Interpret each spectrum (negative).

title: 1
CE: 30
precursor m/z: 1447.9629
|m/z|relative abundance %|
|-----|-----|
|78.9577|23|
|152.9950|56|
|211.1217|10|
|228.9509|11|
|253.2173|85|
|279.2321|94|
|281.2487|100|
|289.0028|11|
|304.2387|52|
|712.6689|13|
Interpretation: Tentative composition C79H142NaO17P2-. This ion alone may not settle the call. Estimated probability 0.78. tR 8.7 min.
Fragment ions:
- m/z 228.9509 C5H3NaO7P-
- m/z 253.2173 C16H29O2-
- m/z 279.2321 C18H31O2-

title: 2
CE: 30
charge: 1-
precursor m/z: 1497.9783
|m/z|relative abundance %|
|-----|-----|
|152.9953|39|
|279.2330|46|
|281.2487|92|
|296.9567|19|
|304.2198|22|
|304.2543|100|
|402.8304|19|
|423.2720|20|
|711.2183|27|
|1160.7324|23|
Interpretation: Tentatively the lipid CL 74:8 (C83H146O17P2, [M+Na-2H]-). This ion alone may not settle the call. Estimated probability 0.69. tR 8.7 min.
Fragment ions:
- m/z 279.2330 C18H31O2-
- m/z 304.2198 C23H28-•
- m/z 423.2720 C22H40NaO6-

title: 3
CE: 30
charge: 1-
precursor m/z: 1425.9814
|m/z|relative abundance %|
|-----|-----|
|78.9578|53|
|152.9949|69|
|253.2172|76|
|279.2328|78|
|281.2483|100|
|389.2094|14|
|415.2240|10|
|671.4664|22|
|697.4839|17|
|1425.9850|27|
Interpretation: Tentative composition C79H143O17P2-. Class: Glycerophospholipids. Estimated probability 0.69. tR 8.7 min.
Fragment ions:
- m/z 152.9949 C3H6O5P-
- m/z 253.2172 C16H29O2-
- m/z 279.2328 C18H31O2-
- m/z 389.2094 C19H34O6P-
- m/z 415.2240 C21H36O6P-
- m/z 1425.9850 precursor

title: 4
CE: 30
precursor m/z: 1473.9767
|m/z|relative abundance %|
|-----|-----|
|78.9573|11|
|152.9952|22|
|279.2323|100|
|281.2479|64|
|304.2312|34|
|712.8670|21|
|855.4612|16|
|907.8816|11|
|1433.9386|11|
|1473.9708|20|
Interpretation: Tentative composition C83H143O17P2-. Estimated probability 0.64. tR 8.7 min.
Fragment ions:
- m/z 152.9952 C3H6O5P-
- m/z 279.2323 C18H31O2-
- m/z 1473.9708 precursor

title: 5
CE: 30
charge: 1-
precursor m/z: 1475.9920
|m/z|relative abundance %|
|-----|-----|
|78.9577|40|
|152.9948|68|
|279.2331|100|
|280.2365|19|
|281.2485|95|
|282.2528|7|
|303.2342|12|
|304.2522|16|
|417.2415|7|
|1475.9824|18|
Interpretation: Tentatively the lipid CL 74:8 (C83H146O17P2, [M-H]-). This scan alone may not settle the call. Estimated probability 0.69. tR 8.8 min.
Fragment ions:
- m/z 279.2331 C18H31O2-
- m/z 303.2342 C20H31O2-
- m/z 1475.9824 precursor

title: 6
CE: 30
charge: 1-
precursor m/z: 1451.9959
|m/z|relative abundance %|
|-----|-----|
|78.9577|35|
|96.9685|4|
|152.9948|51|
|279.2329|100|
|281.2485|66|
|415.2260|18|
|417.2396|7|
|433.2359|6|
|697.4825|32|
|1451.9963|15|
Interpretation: Tentative composition C81H145O17P2-. Estimated probability 0.66. tR 8.8 min.
Fragment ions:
- m/z 152.9948 C3H6O5P-
- m/z 279.2329 C18H31O2-
- m/z 417.2396 C21H38O6P-
- m/z 433.2359 C21H38O7P-
- m/z 1451.9963 precursor

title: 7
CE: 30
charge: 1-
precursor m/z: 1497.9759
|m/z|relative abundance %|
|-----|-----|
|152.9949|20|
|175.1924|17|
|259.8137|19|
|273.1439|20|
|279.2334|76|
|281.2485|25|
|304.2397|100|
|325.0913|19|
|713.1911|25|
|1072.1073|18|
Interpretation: Tentatively the lipid CL 74:8 (C83H146O17P2, [M+Na-2H]-). This ion alone may not settle the call. Estimated probability 0.69. tR 8.8 min.
Fragment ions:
- m/z 279.2334 C18H31O2-

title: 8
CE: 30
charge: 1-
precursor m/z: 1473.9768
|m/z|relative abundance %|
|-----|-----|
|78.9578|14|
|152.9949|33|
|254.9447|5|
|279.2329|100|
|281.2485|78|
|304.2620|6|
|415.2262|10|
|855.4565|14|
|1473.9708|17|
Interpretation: Tentative composition C83H143O17P2-. Estimated probability 0.64. tR 8.8 min.
Fragment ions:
- m/z 152.9949 C3H6O5P-
- m/z 279.2329 C18H31O2-
- m/z 1473.9708 precursor

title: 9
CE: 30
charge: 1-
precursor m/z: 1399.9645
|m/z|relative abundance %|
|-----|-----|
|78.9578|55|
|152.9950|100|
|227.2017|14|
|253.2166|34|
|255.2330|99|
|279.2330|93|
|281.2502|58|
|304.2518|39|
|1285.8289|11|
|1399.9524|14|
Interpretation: Tentative composition C77H141O17P2-. Estimated probability 0.71. tR 8.8 min.
Fragment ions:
- m/z 152.9950 C3H6O5P-
- m/z 227.2017 C14H27O2-
- m/z 253.2166 C16H29O2-
- m/z 255.2330 C16H31O2-
- m/z 279.2330 C18H31O2-
- m/z 1285.8289 C69H123O17P2-
- m/z 1399.9524 precursor

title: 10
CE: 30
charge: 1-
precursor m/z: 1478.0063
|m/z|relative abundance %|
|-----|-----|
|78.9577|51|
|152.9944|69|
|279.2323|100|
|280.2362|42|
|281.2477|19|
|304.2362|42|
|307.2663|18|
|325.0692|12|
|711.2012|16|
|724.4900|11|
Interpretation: Tentative composition C83H145O17P2-. What was isolated is the M+2 isotope of that ion. tR 8.8 min.

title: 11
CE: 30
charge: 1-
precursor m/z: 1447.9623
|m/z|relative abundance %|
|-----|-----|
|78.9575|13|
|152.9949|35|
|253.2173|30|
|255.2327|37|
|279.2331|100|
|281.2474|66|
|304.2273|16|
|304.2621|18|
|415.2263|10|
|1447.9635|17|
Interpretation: Tentative composition C79H142NaO17P2-. This ion alone may not settle the call. Estimated probability 0.78. tR 8.8 min.
Fragment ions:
- m/z 253.2173 C16H29O2-
- m/z 255.2327 C16H31O2-
- m/z 279.2331 C18H31O2-
- m/z 1447.9635 precursor

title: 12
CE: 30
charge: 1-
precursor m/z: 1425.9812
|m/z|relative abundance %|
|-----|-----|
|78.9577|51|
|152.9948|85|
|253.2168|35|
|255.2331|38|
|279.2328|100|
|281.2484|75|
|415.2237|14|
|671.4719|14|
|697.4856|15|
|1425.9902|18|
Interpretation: Tentative composition C79H143O17P2-. Class: Glycerophospholipids. Estimated probability 0.69. tR 8.8 min.
Fragment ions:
- m/z 253.2168 C16H29O2-
- m/z 255.2331 C16H31O2-
- m/z 279.2328 C18H31O2-
- m/z 415.2237 C21H36O6P-
- m/z 1425.9902 precursor

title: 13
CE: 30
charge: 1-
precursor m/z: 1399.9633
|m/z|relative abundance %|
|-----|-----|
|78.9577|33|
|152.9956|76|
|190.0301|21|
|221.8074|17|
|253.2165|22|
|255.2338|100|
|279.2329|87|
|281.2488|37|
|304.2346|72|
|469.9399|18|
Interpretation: Tentative composition C77H141O17P2-. Estimated probability 0.71. tR 8.8 min.
Fragment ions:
- m/z 152.9956 C3H6O5P-
- m/z 253.2165 C16H29O2-
- m/z 255.2338 C16H31O2-
- m/z 279.2329 C18H31O2-

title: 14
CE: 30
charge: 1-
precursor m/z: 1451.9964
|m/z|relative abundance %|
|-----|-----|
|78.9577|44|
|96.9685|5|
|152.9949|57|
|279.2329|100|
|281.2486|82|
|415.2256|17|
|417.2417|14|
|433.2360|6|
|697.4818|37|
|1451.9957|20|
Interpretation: Tentative composition C81H145O17P2-. Estimated probability 0.66. tR 8.8 min.
Fragment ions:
- m/z 152.9949 C3H6O5P-
- m/z 279.2329 C18H31O2-
- m/z 415.2256 C21H36O6P-
- m/z 433.2360 C21H38O7P-
- m/z 1451.9957 precursor

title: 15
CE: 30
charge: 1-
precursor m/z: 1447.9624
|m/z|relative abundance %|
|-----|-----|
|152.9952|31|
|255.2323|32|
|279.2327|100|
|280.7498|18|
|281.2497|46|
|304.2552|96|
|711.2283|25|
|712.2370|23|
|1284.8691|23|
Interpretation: Tentatively the lipid CL 70:5 (C79H144O17P2, [M+Na-2H]-). This ion alone may not settle the call. Estimated probability 0.69. tR 8.8 min.
Fragment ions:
- m/z 255.2323 C16H31O2-
- m/z 279.2327 C18H31O2-

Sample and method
Sample origin: Homo sapiens
Instrument: Thermo Q Exactive HF hybrid Orbitrap
Sample metadata: treatment: fatty acid supplementation; method: reversed phase C18, negative mode; material: iPSC-derived cardiomyocytes; genotype: HADHA knockout; time: 6 days; mass range: highmz
Project: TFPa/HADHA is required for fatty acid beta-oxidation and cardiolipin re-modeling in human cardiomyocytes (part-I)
